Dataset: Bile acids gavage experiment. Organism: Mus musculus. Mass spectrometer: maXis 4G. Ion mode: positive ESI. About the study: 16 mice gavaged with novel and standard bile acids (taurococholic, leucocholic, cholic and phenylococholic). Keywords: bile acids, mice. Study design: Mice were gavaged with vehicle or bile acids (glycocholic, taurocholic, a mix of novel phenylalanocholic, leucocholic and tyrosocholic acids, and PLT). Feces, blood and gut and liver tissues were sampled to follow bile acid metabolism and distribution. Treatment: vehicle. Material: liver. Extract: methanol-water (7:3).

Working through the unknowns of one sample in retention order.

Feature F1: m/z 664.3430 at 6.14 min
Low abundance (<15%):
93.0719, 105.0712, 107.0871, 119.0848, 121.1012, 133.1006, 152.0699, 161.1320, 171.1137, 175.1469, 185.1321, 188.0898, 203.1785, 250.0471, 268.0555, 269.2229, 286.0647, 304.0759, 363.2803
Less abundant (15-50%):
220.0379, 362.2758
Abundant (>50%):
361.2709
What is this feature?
Ion formula probably C31H55NO12P+. A better scan would help confirm this.

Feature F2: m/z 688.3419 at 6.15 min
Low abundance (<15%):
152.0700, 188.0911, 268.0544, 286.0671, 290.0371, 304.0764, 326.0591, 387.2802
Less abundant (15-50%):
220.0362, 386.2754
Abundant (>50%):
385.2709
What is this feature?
Ion formula probably C33H55NO12P+. (p = 0.66).
Structure candidates for C33H54NO12P [M+H]+, most likely first: CCC=CCC=CCC=CCC=CCC=CCC=CCCC(=O)OC(CO)COP(=O)(O)OCCNCC1(O)OCC(O)C(O)C1O 0.33; CCC=CCC=CCC=CCC=CCC=CCC=CCCC(=O)OCC(O)COP(=O)(O)OCCNCC1(O)OCC(O)C(O)C1O 0.14; none of these 0.53
Annotated peaks: m/z 385.2709 C18H42O6P+; m/z 220.0362 C7H11NO5P+; m/z 188.0911 C8H14NO4+; m/z 152.0700 C8H10NO2+

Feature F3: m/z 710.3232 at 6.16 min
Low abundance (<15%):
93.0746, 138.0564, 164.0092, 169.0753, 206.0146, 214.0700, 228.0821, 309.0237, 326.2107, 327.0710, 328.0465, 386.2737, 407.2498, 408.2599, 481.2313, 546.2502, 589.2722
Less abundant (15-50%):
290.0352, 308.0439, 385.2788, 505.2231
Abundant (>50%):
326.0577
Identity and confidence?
Likely formula C33H54NO12P ([M+Na]+, ion C33H54NNaO12P+). Another ion of the same compound would help confirm this. (p = 0.75).
Annotated peaks: m/z 408.2599 C19H38NO8+; m/z 328.0465 C16H10NO7+; m/z 228.0821 C17H10N+; m/z 214.0700 C7H13NNaO5+; m/z 164.0092 C2H8NNaO4P+

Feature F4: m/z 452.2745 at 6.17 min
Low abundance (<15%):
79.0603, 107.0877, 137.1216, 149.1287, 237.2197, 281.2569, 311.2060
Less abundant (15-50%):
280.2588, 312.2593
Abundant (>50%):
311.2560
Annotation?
The ion is C21H43NO7P+. A better scan would help confirm this.

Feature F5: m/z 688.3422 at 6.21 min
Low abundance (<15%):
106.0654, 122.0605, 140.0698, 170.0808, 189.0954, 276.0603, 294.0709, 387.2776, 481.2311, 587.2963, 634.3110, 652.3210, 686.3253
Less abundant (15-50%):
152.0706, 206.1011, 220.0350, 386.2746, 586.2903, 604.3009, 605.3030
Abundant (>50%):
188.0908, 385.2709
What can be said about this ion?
Tentatively CCC=CCC=CCC=CCC=CCC=CCC=CCCC(=O)OC(CO)COP(=O)(O)OCCNCC1(O)OCC(O)C(O)C1O or a related isomer (C33H54NO12P, [M+H]+). (p = 0.51).
Structure candidates for C33H54NO12P [M+H]+, most likely first: CCC=CCC=CCC=CCC=CCC=CCC=CCCC(=O)OC(CO)COP(=O)(O)OCCNCC1(O)OCC(O)C(O)C1O 0.37; CCC=CCC=CCC=CCC=CCC=CCC=CCCC(=O)OCC(O)COP(=O)(O)OCCNCC1(O)OCC(O)C(O)C1O 0.33; none of these 0.30
Annotated peaks: m/z 604.3009 C29H49O11P+•; m/z 385.2709 C18H42O6P+; m/z 170.0808 C8H12NO3+; m/z 152.0706 C8H10NO2+; m/z 122.0605 C7H8NO+; m/z 106.0654 C7H8N+

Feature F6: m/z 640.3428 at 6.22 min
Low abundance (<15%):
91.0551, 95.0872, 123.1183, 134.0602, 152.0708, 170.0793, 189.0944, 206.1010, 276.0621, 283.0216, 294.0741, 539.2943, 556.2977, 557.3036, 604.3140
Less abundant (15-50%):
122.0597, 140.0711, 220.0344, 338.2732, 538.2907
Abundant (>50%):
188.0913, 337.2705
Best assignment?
Likely formula C29H54NO12P ([M+H]+, ion C29H55NO12P+). (p = 0.95).
Structure candidates for C29H54NO12P [M+H]+, most likely first: CCCCCC=CCC=CCCCCCCCC(=O)OCC(O)COP(=O)(O)OCCNCC1(O)OCC(O)C(O)C1O 0.44; CCCCCC=CCC=CCCCCCCCC(=O)OC(CO)COP(=O)(O)OCCNCC1(O)OCC(O)C(O)C1O 0.27; Hexosyl LPE 18:2, CCCCCC=CCC=CCCCCCCCC(=O)OC(CO)COP(=O)(O)OCCNC1OC(CO)C(O)C(O)C1O 0.06; none of these 0.23
Annotated peaks: m/z 294.0741 C10H17NO7P+; m/z 188.0913 C8H14NO4+; m/z 152.0708 C8H10NO2+; m/z 140.0711 C7H10NO2+; m/z 134.0602 C8H8NO+; m/z 122.0597 C7H8NO+; m/z 91.0551 C7H7+

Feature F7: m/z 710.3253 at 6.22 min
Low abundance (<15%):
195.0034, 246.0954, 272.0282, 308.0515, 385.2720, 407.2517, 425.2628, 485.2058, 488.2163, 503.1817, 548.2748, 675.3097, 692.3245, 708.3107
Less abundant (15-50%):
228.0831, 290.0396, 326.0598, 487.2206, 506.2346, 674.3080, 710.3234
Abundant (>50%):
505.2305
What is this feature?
Ion formula probably C33H54NNaO12P+.

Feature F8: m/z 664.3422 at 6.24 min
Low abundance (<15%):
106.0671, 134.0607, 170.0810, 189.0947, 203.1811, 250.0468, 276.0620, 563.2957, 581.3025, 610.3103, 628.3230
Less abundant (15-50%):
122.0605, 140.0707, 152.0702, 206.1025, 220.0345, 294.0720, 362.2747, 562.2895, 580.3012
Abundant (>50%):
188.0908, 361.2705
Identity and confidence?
Likely formula C31H54NO12P ([M+H]+, ion C31H55NO12P+).

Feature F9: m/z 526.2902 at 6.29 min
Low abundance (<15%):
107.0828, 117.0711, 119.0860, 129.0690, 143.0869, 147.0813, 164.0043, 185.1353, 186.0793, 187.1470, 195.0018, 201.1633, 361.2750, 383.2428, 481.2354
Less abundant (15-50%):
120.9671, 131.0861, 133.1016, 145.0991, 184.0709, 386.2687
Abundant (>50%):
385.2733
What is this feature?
The ion is C27H45NO7P+.

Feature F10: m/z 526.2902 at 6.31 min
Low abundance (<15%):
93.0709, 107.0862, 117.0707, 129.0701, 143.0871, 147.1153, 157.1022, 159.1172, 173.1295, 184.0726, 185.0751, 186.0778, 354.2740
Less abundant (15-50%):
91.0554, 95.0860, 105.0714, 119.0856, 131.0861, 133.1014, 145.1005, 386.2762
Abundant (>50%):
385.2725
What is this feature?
The ion is C27H45NO7P+. (p = 1.00).
Annotated peaks: m/z 159.1172 C12H15+; m/z 157.1022 C12H13+; m/z 145.1005 C11H13+; m/z 133.1014 C10H13+; m/z 131.0861 C10H11+; m/z 129.0701 C10H9+; m/z 119.0856 C9H11+; m/z 117.0707 C9H9+; m/z 107.0862 C8H11+; m/z 95.0860 C7H11+; m/z 93.0709 C7H9+; m/z 91.0554 C7H7+

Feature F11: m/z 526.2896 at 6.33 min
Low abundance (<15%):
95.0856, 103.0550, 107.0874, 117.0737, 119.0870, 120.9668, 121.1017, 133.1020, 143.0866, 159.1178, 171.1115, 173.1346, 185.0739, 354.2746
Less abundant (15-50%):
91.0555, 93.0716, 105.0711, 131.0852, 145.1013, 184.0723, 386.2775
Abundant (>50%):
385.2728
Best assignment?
The ion is C27H45NO7P+.

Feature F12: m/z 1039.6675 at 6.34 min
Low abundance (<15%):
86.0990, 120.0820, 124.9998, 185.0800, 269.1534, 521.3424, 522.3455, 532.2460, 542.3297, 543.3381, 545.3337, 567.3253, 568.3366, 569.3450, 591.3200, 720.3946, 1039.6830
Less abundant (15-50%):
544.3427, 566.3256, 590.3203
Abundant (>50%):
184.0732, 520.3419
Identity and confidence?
Ion formula probably C52H101N2O14P2+. Much of the strong signal is not assigned to this ion.

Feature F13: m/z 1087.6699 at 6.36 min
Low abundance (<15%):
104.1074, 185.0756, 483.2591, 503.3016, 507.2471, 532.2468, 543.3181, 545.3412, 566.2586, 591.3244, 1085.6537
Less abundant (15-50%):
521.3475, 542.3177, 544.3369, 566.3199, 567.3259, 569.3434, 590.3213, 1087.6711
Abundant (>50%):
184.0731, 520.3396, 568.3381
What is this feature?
The ion is C56H101N2O14P2+. A better scan would help confirm this. Much of the strong signal is not assigned to this ion.

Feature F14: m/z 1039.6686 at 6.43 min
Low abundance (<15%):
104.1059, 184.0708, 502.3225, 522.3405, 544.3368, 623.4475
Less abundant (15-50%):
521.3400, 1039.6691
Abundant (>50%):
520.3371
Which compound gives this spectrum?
Ion formula probably C52H101N2O14P2+. Much of the strong signal is not assigned to this ion.

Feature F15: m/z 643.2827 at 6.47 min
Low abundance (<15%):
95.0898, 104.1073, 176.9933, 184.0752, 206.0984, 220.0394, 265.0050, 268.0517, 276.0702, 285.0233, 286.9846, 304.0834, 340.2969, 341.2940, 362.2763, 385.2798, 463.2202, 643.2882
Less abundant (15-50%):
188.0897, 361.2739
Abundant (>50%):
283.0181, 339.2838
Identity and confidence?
Tentatively the lipid LPI 20:4 (C29H49O12P, [M+Na]+). A better scan would help confirm this. (p = 0.70).
Annotated peaks: m/z 643.2882 C29H49NaO12P+ (precursor); m/z 283.0181 C6H13NaO9P+; m/z 176.9933 C3H7NaO5P+

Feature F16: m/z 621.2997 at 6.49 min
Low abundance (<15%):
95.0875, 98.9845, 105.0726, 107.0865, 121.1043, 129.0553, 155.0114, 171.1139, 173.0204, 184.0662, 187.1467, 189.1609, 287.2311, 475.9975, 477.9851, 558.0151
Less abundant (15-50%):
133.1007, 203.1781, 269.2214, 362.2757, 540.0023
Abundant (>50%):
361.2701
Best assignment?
The ion is C29H50O12P+. A better scan would help confirm this.

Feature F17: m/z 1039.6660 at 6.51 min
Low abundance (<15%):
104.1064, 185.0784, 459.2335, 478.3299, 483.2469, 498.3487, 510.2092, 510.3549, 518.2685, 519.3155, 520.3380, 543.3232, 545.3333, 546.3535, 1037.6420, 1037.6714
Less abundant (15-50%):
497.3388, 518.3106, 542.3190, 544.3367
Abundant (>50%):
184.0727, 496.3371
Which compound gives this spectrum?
Ion formula probably C52H101N2O14P2+. A better scan would help confirm this. (p = 0.85).
Annotated peaks: m/z 104.1064 C5H14NO+

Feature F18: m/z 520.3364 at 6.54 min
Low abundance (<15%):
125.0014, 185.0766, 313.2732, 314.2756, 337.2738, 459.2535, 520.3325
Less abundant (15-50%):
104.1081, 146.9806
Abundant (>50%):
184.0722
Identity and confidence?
The ion is C26H51NO7P+. A better scan would help confirm this.

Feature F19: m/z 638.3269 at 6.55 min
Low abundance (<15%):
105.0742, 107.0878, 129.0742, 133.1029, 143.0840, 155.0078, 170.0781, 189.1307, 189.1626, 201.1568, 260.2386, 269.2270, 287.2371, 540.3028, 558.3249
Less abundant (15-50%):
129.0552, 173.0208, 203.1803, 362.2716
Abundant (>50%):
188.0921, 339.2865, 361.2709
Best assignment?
Ion formula probably C29H53NO12P+. A better scan would help confirm this.

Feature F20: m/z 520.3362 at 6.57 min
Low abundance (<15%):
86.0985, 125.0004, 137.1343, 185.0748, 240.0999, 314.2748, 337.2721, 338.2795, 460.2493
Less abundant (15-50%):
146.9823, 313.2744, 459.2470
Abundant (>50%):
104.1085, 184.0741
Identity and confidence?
The ion is C26H51NO7P+. A better scan would help confirm this.

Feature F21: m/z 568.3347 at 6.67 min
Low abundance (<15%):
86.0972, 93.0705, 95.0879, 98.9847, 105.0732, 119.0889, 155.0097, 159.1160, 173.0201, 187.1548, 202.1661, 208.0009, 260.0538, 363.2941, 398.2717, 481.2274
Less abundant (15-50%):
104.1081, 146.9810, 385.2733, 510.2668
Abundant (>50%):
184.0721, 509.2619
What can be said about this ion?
Ion formula probably C28H52NNaO7P+.

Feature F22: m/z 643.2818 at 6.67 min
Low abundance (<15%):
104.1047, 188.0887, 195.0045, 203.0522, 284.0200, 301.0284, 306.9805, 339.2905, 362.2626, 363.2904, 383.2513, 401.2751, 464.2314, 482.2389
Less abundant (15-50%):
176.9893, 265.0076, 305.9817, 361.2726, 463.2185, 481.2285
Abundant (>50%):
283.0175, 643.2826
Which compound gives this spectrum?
Tentatively the lipid LPI 20:4 (C29H49O12P, [M+Na]+). (p = 0.61).
Annotated peaks: m/z 643.2826 C29H49NaO12P+ (precursor); m/z 363.2904 C23H39O3+; m/z 339.2905 C21H39O3+; m/z 265.0076 C6H11NaO8P+; m/z 203.0522 C6H12NaO6+; m/z 195.0045 C3H9NaO6P+
